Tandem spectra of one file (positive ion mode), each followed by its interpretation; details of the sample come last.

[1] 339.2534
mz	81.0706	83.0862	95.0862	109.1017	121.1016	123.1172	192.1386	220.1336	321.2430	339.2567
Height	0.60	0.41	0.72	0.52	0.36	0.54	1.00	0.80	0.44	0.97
Precursor loses H2O to 321.2430. Fragments with one fitting formula: 123.1172 C9H15+, 121.1016 C9H13+, 109.1017 C8H13+, 95.0862 C7H11+, 83.0862 C6H11+, 81.0706 C6H9+. Observed at 6.0 min.

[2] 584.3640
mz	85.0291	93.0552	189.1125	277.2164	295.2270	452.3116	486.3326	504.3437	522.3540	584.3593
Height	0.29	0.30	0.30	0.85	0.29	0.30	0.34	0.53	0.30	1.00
Fragments with one fitting formula: 93.0552 C3H9O3+, 85.0291 C4H5O2+. Observed at 5.8 min.

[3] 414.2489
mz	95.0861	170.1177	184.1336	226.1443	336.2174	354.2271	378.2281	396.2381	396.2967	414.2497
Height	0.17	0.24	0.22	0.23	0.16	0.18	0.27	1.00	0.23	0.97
annotation	C7H11+	C9H16NO2+	C10H18NO2+	C12H20NO3+	C19H30NO4+ (loss of C2H6O3)	C19H32NO5+ (loss of C2H4O2)	C21H32NO5+ (loss of 2 H2O)	C21H34NO6+ (loss of H2O)	-	C21H36NO7+ (precursor)
Likely formula C21H35NO7 ([M+H]+, ion C21H36NO7+). This scan alone may not settle the call. Estimated probability 0.78. Observed at 6.0 min.

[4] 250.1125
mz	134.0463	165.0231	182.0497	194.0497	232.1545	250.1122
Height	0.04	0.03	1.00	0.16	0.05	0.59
annotation	C5H4N5+	-	C6H8N5S+ (loss of C5H8)	C7H8N5S+ (loss of C4H8)	-	C11H16N5S+ (precursor)
Tentatively N-(3-methylbut-2-enyl)-2-methylsulfanyl-7H-purin-6-amine, CSc1nc(NCC=C(C)C)c2[nH]cnc2n1 (C11H15N5S, [M+H]+). Estimated probability 0.61. Observed at 6.0 min.
Candidates for C11H15N5S [M+H]+, with the chance of each: 0.61 N-(3-methylbut-2-enyl)-2-methylsulfanyl-7H-purin-6-amine, CSc1nc(NCC=C(C)C)c2[nH]cnc2n1; 0.39 other

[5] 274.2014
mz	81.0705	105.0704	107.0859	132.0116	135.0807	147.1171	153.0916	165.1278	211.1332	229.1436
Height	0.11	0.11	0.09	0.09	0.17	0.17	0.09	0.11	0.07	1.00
annotation	C6H9+	C8H9+	C8H11+	-	C9H11O+	C11H15+	-	C11H17O+	C12H19O3+ (loss of C2H9NO)	C12H21O4+ (loss of C2H7N)
Ion formula probably C14H28NO4+. This scan alone may not settle the call. Estimated probability 0.79. Observed at 5.8 min.

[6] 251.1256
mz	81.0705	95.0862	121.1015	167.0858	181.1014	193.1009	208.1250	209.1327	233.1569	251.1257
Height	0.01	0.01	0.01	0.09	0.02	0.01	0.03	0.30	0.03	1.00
The ion is C12H20NaO4+. Another ion of the same compound would help confirm this. Observed at 5.9 min.

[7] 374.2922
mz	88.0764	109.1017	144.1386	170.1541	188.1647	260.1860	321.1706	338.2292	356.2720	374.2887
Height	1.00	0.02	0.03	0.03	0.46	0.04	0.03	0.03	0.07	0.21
annotation	C4H10NO+	-	-	-	C10H22NO2+	-	-	-	-	C20H40NO5+ (precursor)
Likely formula C20H39NO5 ([M+H]+, ion C20H40NO5+). Estimated probability 0.80. Observed at 5.8 min.

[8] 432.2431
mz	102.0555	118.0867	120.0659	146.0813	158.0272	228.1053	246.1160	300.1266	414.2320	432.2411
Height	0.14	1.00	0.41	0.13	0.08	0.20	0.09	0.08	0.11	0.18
annotation	C4H8NO2+	C5H12NO2+	C4H10NO3+	C6H12NO3+	C6H8NO2S+	C11H18NO2S+	C11H20NO3S+	C14H22NO4S+	C21H36NO5S+ (loss of H2O)	C21H38NO6S+ (precursor)
Ion formula probably C21H38NO6S+. This scan alone may not settle the call. Estimated probability 0.68. Observed at 5.8 min.

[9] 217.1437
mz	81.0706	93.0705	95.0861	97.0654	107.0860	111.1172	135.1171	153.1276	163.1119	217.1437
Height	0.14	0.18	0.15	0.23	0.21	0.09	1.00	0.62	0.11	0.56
annotation	C6H9+	C7H9+	C7H11+	C6H9O+	C8H11+	C8H15+	C10H15+ (loss of CH6O4)	C10H17O+ (loss of CH2O2 + H2O)	C11H15O+ (loss of 3 H2O)	C11H21O4+ (precursor)
Likely Undecanedioic acid, O=C(O)CCCCCCCCCC(=O)O (C11H20O4, [M+H]+). Likely class: Fatty Acyls. Estimated probability 0.76. Observed at 6.0 min.
Candidates for C11H20O4 [M+H]+, with the chance of each: 0.76 Undecanedioic acid, O=C(O)CCCCCCCCCC(=O)O; 0.24 other

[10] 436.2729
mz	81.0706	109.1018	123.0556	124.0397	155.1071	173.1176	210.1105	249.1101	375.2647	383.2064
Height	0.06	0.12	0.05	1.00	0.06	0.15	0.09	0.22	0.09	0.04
Formula candidates: C21H42NO6S+ (score 0.29, explains 78%). Fragments with one fitting formula: 173.1176 C9H17O3+, 155.1071 C9H15O2+, 124.0397 C6H6NO2+, 109.1018 C8H13+, 81.0706 C6H9+. Observed at 6.0 min.

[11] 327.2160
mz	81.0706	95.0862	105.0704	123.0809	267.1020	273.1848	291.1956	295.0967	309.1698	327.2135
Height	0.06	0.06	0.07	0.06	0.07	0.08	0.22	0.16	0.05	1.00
Precursor loses 2 H2O to 291.1956, 3 H2O to 273.1848. Fragments with one fitting formula: 123.0809 C8H11O+, 105.0704 C8H9+, 95.0862 C7H11+, 81.0706 C6H9+. Observed at 5.8 min.

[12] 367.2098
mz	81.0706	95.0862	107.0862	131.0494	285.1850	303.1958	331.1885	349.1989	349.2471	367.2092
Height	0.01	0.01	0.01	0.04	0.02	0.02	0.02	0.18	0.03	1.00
annotation	C6H9+	C7H11+	C8H11+	C9H7O+	-	-	-	C18H30NaO5+ (loss of H2O)	-	C18H32NaO6+ (precursor)
Ion formula probably C18H32NaO6+. This scan alone may not settle the call. Estimated probability 0.76. Observed at 5.9 min.
Candidates for C18H32O6 [M+Na]+, with the chance of each: 0.10 FA 18:2+4O, CCC(O)C1CC(O)C(C=CC(O)CCCCCCCC(=O)O)O1; 0.90 other

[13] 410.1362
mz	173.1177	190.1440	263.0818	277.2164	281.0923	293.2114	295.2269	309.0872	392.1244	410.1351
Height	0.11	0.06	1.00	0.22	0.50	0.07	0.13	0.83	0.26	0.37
annotation	-	-	C16H11N2O2+	-	C16H13N2O3+	-	-	C17H13N2O4+	C21H18N3O5+ (loss of H2O)	C21H20N3O6+ (precursor)
Likely formula C21H19N3O6 ([M+H]+, ion C21H20N3O6+). Estimated probability 0.77. Observed at 5.9 min.
Candidates for C21H19N3O6 [M+H]+, with the chance of each: 0.15 CC(O)C(NC(=O)c1cc2c([nH]c3ccccc32)c(-c2ccc(CO)o2)n1)C(=O)O (in silico); 0.85 other

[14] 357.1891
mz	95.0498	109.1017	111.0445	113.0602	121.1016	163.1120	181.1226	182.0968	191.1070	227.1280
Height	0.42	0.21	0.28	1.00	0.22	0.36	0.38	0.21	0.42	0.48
annotation	C6H7O+	C8H13+	C6H7O2+	C6H9O2+	C9H13+	C11H15O+	C11H17O2+	-	C12H15O2+	C12H19O4+
Likely formula C18H28O7 ([M+H]+, ion C18H29O7+). Estimated probability 0.83. Observed at 5.6 min.

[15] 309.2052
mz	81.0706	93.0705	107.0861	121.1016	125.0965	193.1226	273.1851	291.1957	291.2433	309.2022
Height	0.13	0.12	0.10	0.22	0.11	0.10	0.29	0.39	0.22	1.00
Precursor loses H2O to 291.1957, 2 H2O to 273.1851. Fragments with one fitting formula: 125.0965 C8H13O+, 121.1016 C9H13+, 107.0861 C8H11+, 93.0705 C7H9+, 81.0706 C6H9+. Observed at 6.0 min.

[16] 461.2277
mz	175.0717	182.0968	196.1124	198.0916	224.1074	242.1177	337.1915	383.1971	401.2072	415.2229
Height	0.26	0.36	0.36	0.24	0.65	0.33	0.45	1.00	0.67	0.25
annotation	C6H11N2O4+	C13H12N+	C14H14N+	C13H12NO+	C15H14NO+	C15H16NO2+	C21H25N2O2+	C22H27N2O4+ (loss of C2H6O3)	C22H29N2O5+ (loss of C2H4O2)	C23H31N2O5+ (loss of CH2O2)
Likely formula C24H32N2O7 ([M+H]+, ion C24H33N2O7+). Estimated probability 0.78. Observed at 5.6 min.

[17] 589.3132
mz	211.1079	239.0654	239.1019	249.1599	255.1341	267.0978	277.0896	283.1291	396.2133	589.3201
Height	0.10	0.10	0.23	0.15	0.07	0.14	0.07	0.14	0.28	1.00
No confident match or formula. Observed at 5.6 min.

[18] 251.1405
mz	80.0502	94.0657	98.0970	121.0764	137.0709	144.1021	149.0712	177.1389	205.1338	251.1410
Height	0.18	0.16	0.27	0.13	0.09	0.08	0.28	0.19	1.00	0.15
annotation	C5H6N+	C6H8N+	C6H12N+	C7H9N2+	C7H9N2O+	C7H14NO2+	C8H9N2O+	C11H17N2+ (loss of C2H2O3)	C12H17N2O+ (loss of CH2O2)	C13H19N2O3+ (precursor)
Likely formula C13H18N2O3 ([M+H]+, ion C13H19N2O3+). Estimated probability 0.73. Observed at 5.7 min.

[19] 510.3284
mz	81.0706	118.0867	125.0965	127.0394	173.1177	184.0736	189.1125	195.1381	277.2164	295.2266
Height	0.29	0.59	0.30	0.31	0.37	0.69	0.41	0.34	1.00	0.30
Fragments with one fitting formula: 173.1177 C9H17O3+, 127.0394 C6H7O3+, 125.0965 C8H13O+, 118.0867 C5H12NO2+, 81.0706 C6H9+. Observed at 6.0 min.

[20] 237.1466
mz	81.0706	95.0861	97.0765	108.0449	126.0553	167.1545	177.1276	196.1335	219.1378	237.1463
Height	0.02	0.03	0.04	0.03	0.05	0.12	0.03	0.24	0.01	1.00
The ion is C12H22NaO3+. Another ion of the same compound would help confirm this. Observed at 5.9 min.

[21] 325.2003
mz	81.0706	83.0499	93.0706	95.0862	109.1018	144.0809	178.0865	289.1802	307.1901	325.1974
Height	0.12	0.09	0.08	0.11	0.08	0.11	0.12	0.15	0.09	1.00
Precursor loses H2O to 307.1901, 2 H2O to 289.1802. Fragments with one fitting formula: 144.0809 C10H10N+, 109.1018 C8H13+, 95.0862 C7H11+, 93.0706 C7H9+, 83.0499 C5H7O+, 81.0706 C6H9+. Observed at 5.6 min.

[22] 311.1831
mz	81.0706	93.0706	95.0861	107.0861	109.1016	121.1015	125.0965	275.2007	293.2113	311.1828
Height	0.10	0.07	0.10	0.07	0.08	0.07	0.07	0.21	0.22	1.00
Fragments with one fitting formula: 125.0965 C8H13O+, 121.1015 C9H13+, 109.1016 C8H13+, 107.0861 C8H11+, 95.0861 C7H11+, 93.0706 C7H9+, 81.0706 C6H9+. Observed at 5.7 min.

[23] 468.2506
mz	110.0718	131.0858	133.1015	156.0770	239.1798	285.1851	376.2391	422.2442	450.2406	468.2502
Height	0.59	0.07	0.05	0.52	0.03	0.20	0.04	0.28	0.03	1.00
annotation	C5H8N3+	C10H11+	C10H13+	C6H10N3O2+	C18H23+	C19H25O2+	C24H30N3O+ (loss of C2H4O4)	C25H32N3O3+ (loss of CH2O2)	C26H32N3O4+ (loss of H2O)	C26H34N3O5+ (precursor)
Likely formula C26H33N3O5 ([M+H]+, ion C26H34N3O5+). Estimated probability 0.73. Observed at 5.7 min.

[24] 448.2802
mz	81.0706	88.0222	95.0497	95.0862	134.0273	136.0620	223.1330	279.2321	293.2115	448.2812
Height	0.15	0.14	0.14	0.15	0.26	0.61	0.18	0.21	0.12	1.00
Fragments with one fitting formula: 136.0620 C5H6N5+, 95.0862 C7H11+, 95.0497 C6H7O+, 81.0706 C6H9+. Often a marker: 136.0620 (protonated adenine); isomers are possible. Observed at 5.9 min.

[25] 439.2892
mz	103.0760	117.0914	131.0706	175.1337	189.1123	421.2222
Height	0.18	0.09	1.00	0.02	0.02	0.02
annotation	C5H11O2+	C6H13O2+	C6H11O3+	-	-	-
Likely formula C21H42O9 ([M+H]+, ion C21H43O9+). Likely class: Organooxygen compounds. Estimated probability 0.86. Observed at 6.1 min.
Candidates for C21H42O9 [M+H]+, with the chance of each: 0.15 CC(O)COC(C)COC(C)COC(C)COC(C)COC(C)COC(C)C(=O)O (in silico); 0.09 CC(O)COC(C)COC(C)COC(C)COC(C)COC(C)COCCC(=O)O; 0.76 other

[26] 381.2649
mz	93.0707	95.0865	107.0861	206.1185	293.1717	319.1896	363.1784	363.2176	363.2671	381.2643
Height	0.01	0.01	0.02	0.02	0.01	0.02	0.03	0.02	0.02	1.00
Fragments with one fitting formula: 107.0861 C8H11+, 93.0707 C7H9+. Observed at 5.8 min.

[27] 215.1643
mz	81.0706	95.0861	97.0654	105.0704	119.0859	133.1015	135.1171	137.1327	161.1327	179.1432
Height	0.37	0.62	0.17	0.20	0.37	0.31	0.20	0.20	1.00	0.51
annotation	C6H9+	C7H11+	C6H9O+	C8H9+	C9H11+ (loss of C3H12O3)	C10H13+ (loss of C2H10O3)	C10H15+ (loss of C2H8O3)	C10H17+ (loss of C2H6O3)	C12H17+ (loss of 3 H2O)	C12H19O+ (loss of 2 H2O)
Likely formula C12H22O3 ([M+H]+, ion C12H23O3+). Estimated probability 0.85. Observed at 5.9 min.

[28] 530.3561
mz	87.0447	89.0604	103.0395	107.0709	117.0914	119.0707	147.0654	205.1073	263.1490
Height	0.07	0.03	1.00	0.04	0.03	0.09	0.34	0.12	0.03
Formula candidates: C24H52NO11+ (score 0.08, explains 97%). Fragments with one fitting formula: 119.0707 C5H11O3+, 103.0395 C4H7O3+, 87.0447 C4H7O2+. Observed at 5.9 min.

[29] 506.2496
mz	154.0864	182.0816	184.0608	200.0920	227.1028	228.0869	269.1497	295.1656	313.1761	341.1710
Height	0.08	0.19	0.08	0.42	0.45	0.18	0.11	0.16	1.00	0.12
annotation	C8H12NO2+	C9H12NO3+	C8H10NO4+	C9H14NO4+	C10H15N2O4+	C10H14NO5+	C13H21N2O4+	C15H23N2O4+	C15H25N2O5+	C16H25N2O6+
Likely formula C25H35N3O8 ([M+H]+, ion C25H36N3O8+). Another ion of the same compound would help confirm this. Estimated probability 0.74. Observed at 5.6 min.

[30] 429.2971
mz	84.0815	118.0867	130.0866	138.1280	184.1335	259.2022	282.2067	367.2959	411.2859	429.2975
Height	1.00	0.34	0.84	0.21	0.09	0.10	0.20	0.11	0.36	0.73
annotation	C5H10N+	C5H12NO2+	C6H12NO2+	C9H16N+	C10H18NO2+	C13H27N2O3+	C16H28NO3+	C21H39N2O3+ (loss of CH2O3)	C22H39N2O5+ (loss of H2O)	C22H41N2O6+ (precursor)
Ion formula probably C22H41N2O6+. Another ion of the same compound would help confirm this. Estimated probability 0.58. Observed at 5.6 min.

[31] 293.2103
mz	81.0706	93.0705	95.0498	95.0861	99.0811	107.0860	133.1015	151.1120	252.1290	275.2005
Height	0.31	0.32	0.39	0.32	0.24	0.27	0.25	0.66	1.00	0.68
annotation	C6H9+	C7H9+	C6H7O+	C7H11+	C6H11O+	C8H11+	C10H13+	C10H15O+	-	C18H27O2+ (loss of H2O)
The ion is C18H29O3+. Estimated probability 0.93. Observed at 5.9 min.

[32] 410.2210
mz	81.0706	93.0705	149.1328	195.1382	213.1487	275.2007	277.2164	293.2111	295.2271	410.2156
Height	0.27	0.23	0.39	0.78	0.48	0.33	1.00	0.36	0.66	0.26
Formula candidates: C21H33ClN3O3+ (score 0.09, explains 100%). Fragments with one fitting formula: 149.1328 C11H17+, 93.0705 C7H9+, 81.0706 C6H9+. Observed at 5.9 min.

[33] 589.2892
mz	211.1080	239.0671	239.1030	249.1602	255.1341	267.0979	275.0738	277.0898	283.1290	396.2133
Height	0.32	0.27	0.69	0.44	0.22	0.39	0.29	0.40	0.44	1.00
annotation	C10H15N2O3+	C10H11N2O5+	C11H15N2O4+	C14H21N2O2+	C12H19N2O4+	C12H15N2O5+	-	C21H11N+•	C13H19N2O5+	C19H30N3O6+
Ion formula probably C29H41N4O9+. Estimated probability 0.50. Observed at 5.7 min.

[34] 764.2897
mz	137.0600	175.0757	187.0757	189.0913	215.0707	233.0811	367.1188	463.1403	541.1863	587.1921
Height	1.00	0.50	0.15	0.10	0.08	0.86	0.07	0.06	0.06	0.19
annotation	C8H9O2+	C11H11O2+	C12H11O2+	C12H13O2+	C13H11O3+	C13H13O4+	C21H19O6+	C26H23O8+	C32H29O8+	C33H31O10+
[M+NH4]+ of C40H42O14; a weak lead is Bis-5,5-nortrachelogenin, COc1cc(CC2(O)C(=O)OCC2Cc2cc(OC)c(O)c(-c3cc(CC4COC(=O)C4(O)Cc4ccc(O)c(OC)c4)cc(OC)c3O)c2)ccc1O or something close to it. Likely class: Furanoid lignans. Estimated probability 0.52. Observed at 6.0 min.

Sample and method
Sample origin: Mus musculus
Acquired on: Q Exactive
Preparation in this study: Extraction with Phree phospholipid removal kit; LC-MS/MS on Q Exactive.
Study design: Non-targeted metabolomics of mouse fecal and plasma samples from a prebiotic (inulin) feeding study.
Treatment: inulin prebiotic
Extract: Phree phospholipid removal kit
Material: feces
Dataset: Plasma and Fecal Samples
Repository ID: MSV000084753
